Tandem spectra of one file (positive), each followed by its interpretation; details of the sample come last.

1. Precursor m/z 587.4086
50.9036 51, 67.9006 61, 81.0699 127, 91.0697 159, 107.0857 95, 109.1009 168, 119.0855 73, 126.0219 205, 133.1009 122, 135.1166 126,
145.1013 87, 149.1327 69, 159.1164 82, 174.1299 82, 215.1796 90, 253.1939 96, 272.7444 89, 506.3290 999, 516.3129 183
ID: Fragments with one fitting formula: 159.1164 C12H15+, 149.1327 C11H17+, 145.1013 C11H13+, 135.1166 C10H15+, 133.1009 C10H13+, 119.0855 C9H11+, 109.1009 C8H13+, 107.0857 C8H11+, 81.0699 C6H9+. Retention time: 7.4 min.

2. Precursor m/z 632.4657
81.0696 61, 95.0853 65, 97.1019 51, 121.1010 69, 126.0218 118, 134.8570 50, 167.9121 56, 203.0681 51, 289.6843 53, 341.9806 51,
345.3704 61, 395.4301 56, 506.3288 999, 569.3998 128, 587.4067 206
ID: Precursor loses C2H7N to 587.4067. Fragments with one fitting formula: 121.1010 C9H13+, 95.0853 C7H11+, 81.0696 C6H9+. Retention time: 7.4 min.

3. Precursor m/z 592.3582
60.0810 37, 71.0731 27, 86.0963 340 "C5H12N+", 98.9840 21, 104.1071 34, 124.9997 205 "C2H6O4P+", 184.0731 999 "C5H15NO4P+", 592.3624 88 "C29H55NO9P+ precursor"
ID: Tentative composition C29H55NO9P+. Retention time: 7.5 min.

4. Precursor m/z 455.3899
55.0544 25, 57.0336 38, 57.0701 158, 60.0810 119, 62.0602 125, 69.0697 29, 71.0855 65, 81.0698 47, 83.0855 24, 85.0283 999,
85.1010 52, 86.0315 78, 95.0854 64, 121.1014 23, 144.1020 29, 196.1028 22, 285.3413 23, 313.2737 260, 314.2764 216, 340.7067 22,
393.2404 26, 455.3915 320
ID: Fragments with one fitting formula: 95.0854 C7H11+, 85.1010 C6H13+, 85.0283 C4H5O2+, 71.0855 C5H11+, 62.0602 C2H8NO+, 60.0810 C3H10N+, 57.0701 C4H9+. Retention time: 7.6 min.

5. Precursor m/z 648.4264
60.0809 77 "C3H10N+", 71.0727 31, 86.0963 392 "C5H12N+", 98.9840 31, 104.1070 29, 124.9997 233 "C2H6O4P+", 184.0731 999 "C5H15NO4P+", 648.4222 58 "C33H63NO9P+ precursor"
ID: Tentative composition C33H63NO9P+. Retention time: 7.9 min.

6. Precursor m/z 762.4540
60.0808 49 "C3H10N+", 71.0729 25, 86.0963 320 "C5H12N+", 98.9840 26, 111.0853 25, 124.9996 176 "C2H6O4P+", 184.0731 999 "C5H15NO4P+", 296.9419 25, 584.5250 28, 646.4056 47 "C33H61NO9P+"
ID: Tentative composition C38H69NO12P+. Retention time: 8.0 min.

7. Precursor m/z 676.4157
60.0809 51 "C3H10N+", 71.0728 33, 86.0963 315 "C5H12N+", 87.0996 34, 98.9840 27, 104.1071 20, 124.9997 194 "C2H6O4P+", 184.0731 999 "C5H15NO4P+", 185.0767 133, 186.0779 26,
676.4226 49 "C34H63NO10P+ precursor"
ID: Tentatively the lipid PC 26:3;O2 (C34H62NO10P, [M+H]+). Retention time: 8.0 min.

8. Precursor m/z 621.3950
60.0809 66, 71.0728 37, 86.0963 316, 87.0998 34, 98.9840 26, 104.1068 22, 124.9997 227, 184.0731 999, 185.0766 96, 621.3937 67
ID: Fragments with one fitting formula: 86.0963 C5H12N+, 60.0809 C3H10N+. Retention time: 8.0 min.

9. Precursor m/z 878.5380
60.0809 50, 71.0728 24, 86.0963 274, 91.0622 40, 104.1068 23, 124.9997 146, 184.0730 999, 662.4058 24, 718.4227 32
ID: Fragments with one fitting formula: 86.0963 C5H12N+, 60.0809 C3H10N+. Retention time: 8.5 min.

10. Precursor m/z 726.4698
60.0809 106 "C3H10N+", 71.0730 60, 86.0963 420 "C5H12N+", 98.9840 45 "H4O4P+", 104.1070 33, 124.9996 236 "C2H6O4P+", 173.9259 22, 184.0732 999 "C5H15NO4P+", 245.3064 23, 636.8229 27,
726.4655 83 "C39H69NO9P+ precursor"
ID: Tentative composition C39H69NO9P+. This ion alone may not settle the call. Retention time: 8.7 min.

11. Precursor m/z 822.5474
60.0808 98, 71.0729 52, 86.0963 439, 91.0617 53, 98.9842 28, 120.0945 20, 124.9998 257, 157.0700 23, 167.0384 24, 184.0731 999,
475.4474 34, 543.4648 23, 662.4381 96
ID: Fragments with one fitting formula: 86.0963 C5H12N+, 60.0808 C3H10N+. Retention time: 9.0 min.

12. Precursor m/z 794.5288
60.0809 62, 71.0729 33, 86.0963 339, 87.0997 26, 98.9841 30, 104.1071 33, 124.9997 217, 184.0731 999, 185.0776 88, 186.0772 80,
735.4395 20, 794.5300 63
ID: Fragments with one fitting formula: 86.0963 C5H12N+, 60.0809 C3H10N+. Retention time: 9.0 min.

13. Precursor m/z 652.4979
51.9763 42, 55.0545 86 "C4H7+", 69.0700 75 "C5H9+", 89.0596 168, 91.0693 130, 99.0363 55, 184.0728 74, 184.8286 54, 219.2693 56, 240.1879 55,
244.0723 57, 309.2783 999 "C20H37O2+", 610.6477 62
ID: C34H70NO10+; most likely C34H66O10 as [M+NH4]+. No structure assigned. A better scan would help confirm this. Retention time: 9.1 min.
Structure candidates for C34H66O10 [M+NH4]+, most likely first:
CCCCCCCCC=CCCCCCCCC(=O)OCCOCCOCCOCCOCCOCCOCCOCCO: 47%
other: 53%

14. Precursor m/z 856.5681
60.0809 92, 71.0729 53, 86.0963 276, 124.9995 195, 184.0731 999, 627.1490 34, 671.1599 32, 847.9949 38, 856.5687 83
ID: Fragments with one fitting formula: 86.0963 C5H12N+, 60.0809 C3H10N+. Retention time: 9.3 min.

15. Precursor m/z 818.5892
60.0808 102 "C3H10N+", 71.0729 45, 86.0963 466 "C5H12N+", 98.9842 24, 104.1068 24, 124.9997 264 "C2H6O4P+", 184.0732 999 "C5H15NO4P+", 185.0758 21
ID: Tentatively the lipid PC 36:2;O2 (C44H84NO10P, [M+H]+). Retention time: 9.8 min.

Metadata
Species: Mus musculus
Acquired on: Q Exactive
Genotype: Baat knockout
Material: gallbladder
Extract: 70% methanol
Title: BAAT knockout mouse metabolome
Repository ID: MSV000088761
